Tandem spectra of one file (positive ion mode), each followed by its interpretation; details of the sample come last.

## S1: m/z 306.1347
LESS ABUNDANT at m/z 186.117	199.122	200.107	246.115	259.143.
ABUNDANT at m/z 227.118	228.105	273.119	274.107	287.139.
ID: Neutral losses: CH4O to 274.107, C2H4O2 to 246.115. tR 2.6 min.

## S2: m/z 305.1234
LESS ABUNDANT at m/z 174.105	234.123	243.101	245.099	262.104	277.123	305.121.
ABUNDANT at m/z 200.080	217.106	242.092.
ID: Ion C14H17N4O4+, likely [M+H]+ of C14H16N4O4; structure open. (p = 0.73). tR 2.9 min.
Peaks: 200.080 C11H10N3O+ (loss of C3H7NO3); 217.106 C11H13N4O+ (loss of C3H4O3); 234.123 C12H16N3O2+ (loss of C2HNO2); 242.092 C13H12N3O2+ (loss of CH5NO2); 305.121 precursor

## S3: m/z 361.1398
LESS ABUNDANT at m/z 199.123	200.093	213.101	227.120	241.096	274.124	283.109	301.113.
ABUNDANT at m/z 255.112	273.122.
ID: Ion C18H21N2O6+, likely [M+H]+ of C18H20N2O6; structure open. (p = 0.84). tR 3.1 min.
Peaks: 199.123 C13H15N2+ (loss of C5H6O6); 213.101 C13H13N2O+ (loss of C5H8O5); 241.096 C14H13N2O2+ (loss of C4H8O4); 255.112 C15H15N2O2+ (loss of C3H6O4); 273.122 C15H17N2O3+ (loss of C3H4O3); 283.109 C16H15N2O3+ (loss of C2H6O3)

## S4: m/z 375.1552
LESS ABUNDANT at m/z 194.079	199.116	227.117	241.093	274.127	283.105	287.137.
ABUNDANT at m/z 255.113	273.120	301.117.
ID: Ion C19H23N2O6+, likely [M+H]+ of C19H22N2O6; structure open. This scan alone may not settle the call. (p = 0.80). tR 3.5 min.
Peaks: 194.079 C10H12NO3+ (loss of C9H11NO3); 227.117 C14H15N2O+ (loss of C5H8O5); 255.113 C15H15N2O2+ (loss of C4H8O4); 273.120 C15H17N2O3+ (loss of C4H6O3); 283.105 C16H15N2O3+ (loss of C3H8O3); 287.137 C16H19N2O3+ (loss of C3H4O3); 301.117 C16H17N2O4+ (loss of C3H6O2)

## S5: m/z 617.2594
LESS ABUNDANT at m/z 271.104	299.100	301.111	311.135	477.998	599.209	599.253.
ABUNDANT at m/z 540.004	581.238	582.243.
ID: Neutral losses: 2 H2O to 581.238. tR 3.8 min.

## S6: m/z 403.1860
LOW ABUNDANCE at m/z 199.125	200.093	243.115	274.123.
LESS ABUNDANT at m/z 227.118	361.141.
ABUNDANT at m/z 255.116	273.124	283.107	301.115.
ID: Ion C21H27N2O6+, likely [M+H]+ of C21H26N2O6; structure open. (p = 0.79). tR 4.0 min.
Peaks: 200.093 C9H14NO4+; 227.118 C14H15N2O+ (loss of C7H12O5); 243.115 C19H15+ (loss of C2H12N2O6); 255.116 C20H15+ (loss of CH12N2O6); 274.123 C19H16NO+ (loss of C2H11NO5); 283.107 C16H15N2O3+ (loss of C5H12O3); 301.115 C16H17N2O4+ (loss of C5H10O2); 361.141 C18H21N2O6+ (loss of C3H6)

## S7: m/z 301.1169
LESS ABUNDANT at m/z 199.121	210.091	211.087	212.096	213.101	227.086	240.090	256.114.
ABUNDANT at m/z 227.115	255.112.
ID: Ion C16H17N2O4+, likely [M+H]+ of C16H16N2O4; structure open. (p = 0.80). tR 4.0 min.
Peaks: 199.121 C13H15N2+ (loss of C3H2O4); 210.091 C14H12NO+ (loss of C2H5NO3); 211.087 C13H11N2O+ (loss of C3H6O3); 213.101 C13H13N2O+ (loss of C3H4O3); 227.115 C14H15N2O+ (loss of C2H2O3); 255.112 C15H15N2O2+ (loss of CH2O2)

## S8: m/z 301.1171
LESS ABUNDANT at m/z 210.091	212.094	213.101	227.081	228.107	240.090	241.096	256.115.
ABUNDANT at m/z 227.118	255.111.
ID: Ion C16H17N2O4+, likely [M+H]+ of C16H16N2O4; structure open. (p = 0.80). tR 4.0 min.
Peaks: 210.091 C14H12NO+ (loss of C2H5NO3); 213.101 C13H13N2O+ (loss of C3H4O3); 227.081 C13H11N2O2+ (loss of C3H6O2); 227.118 C14H15N2O+ (loss of C2H2O3); 255.111 C15H15N2O2+ (loss of CH2O2)

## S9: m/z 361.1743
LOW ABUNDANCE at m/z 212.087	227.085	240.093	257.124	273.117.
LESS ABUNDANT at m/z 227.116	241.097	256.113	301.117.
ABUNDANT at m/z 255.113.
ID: Ion C19H25N2O5+, likely [M+H]+ of C19H24N2O5; structure open. This scan alone may not settle the call. (p = 0.84). tR 4.0 min.
Peaks: 227.085 C18H11+ (loss of CH14N2O5); 227.116 C14H15N2O+ (loss of C5H10O4); 241.097 C14H13N2O2+ (loss of C5H12O3); 255.113 C15H15N2O2+ (loss of C4H10O3); 301.117 C16H17N2O4+ (loss of C3H8O)

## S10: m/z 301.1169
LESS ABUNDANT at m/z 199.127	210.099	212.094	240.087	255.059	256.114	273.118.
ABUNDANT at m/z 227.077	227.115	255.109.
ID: Tentative composition C16H17N2O4+. (p = 0.52). tR 4.1 min.
Peaks: 227.115 C14H15N2O+ (loss of C2H2O3); 255.109 C15H15N2O2+ (loss of CH2O2)

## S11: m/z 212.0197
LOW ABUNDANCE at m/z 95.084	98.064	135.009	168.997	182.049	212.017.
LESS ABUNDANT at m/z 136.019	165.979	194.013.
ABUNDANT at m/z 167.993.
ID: [M+H]+ of C9H9NOS2, probably 2-(1,3-benzothiazol-2-ylsulfanyl)ethanol, OCCSc1nc2ccccc2s1. This scan alone may not settle the call. (p = 0.74). tR 4.1 min.
Ranked candidates for C9H9NOS2 [M+H]+: 2-(1,3-benzothiazol-2-ylsulfanyl)ethanol, OCCSc1nc2ccccc2s1 74%; other 26%
Peaks: 165.979 C7H4NS2+ (loss of C2H6O); 167.993 C7H6NS2+ (loss of C2H4O); 212.017 precursor

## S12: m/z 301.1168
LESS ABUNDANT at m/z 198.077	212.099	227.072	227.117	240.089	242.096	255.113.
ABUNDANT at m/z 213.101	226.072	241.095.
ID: Ion C16H17N2O4+, likely [M+H]+ of C16H16N2O4; structure open. (p = 0.75). tR 4.2 min.
Peaks: 213.101 C13H13N2O+ (loss of C3H4O3); 227.072 C14H11O3+ (loss of C2H6N2O); 227.117 C14H15N2O+ (loss of C2H2O3); 241.095 C14H13N2O2+ (loss of C2H4O2); 255.113 C15H15N2O2+ (loss of CH2O2)

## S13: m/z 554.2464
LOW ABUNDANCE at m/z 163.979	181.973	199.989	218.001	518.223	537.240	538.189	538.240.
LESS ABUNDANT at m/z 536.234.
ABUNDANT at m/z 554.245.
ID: Tentative composition C29H36N3O8+. This scan alone may not settle the call. (p = 0.70). tR 4.4 min.
Peaks: 518.223 C29H32N3O6+ (loss of 2 H2O); 536.234 C29H34N3O7+ (loss of H2O); 554.245 precursor

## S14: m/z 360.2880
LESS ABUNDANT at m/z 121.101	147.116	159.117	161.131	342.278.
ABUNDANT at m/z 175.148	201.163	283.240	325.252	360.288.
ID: Tentatively CC(CC(N)=O)C1CCC2C3C(O)CC4CC(O)CCC4(C)C3CCC12C (C23H39NO3, [M+H-H2O]+). (p = 0.63). tR 4.6 min.
Ranked candidates for C23H39NO3 [M+H-H2O]+: CC(CC(N)=O)C1CCC2C3C(O)CC4CC(O)CCC4(C)C3CCC12C 63%; CC(CC(N)=O)C1CCC2C3CCC4CC(O)CCC4(C)C3CC(O)C12C 7%; other 30%
Peaks: 121.101 C9H13+; 147.116 C11H15+; 159.117 C12H15+; 161.131 C12H17+ (loss of C11H21NO2); 175.148 C13H19+ (loss of C10H19NO2); 201.163 C15H21+ (loss of C8H17NO2); 283.240 C21H31+ (loss of C2H7NO2); 325.252 C23H33O+ (loss of H2O + NH3); 342.278 C23H36NO+ (loss of H2O); 360.288 precursor

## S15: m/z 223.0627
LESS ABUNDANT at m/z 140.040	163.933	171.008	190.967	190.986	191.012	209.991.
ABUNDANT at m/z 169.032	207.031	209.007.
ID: Reads as siloxane background ion. This scan alone may not settle the call. (p = 0.93). tR 4.7 min.

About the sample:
Source given for the study: animalia
Acquired on: maXis
Preparation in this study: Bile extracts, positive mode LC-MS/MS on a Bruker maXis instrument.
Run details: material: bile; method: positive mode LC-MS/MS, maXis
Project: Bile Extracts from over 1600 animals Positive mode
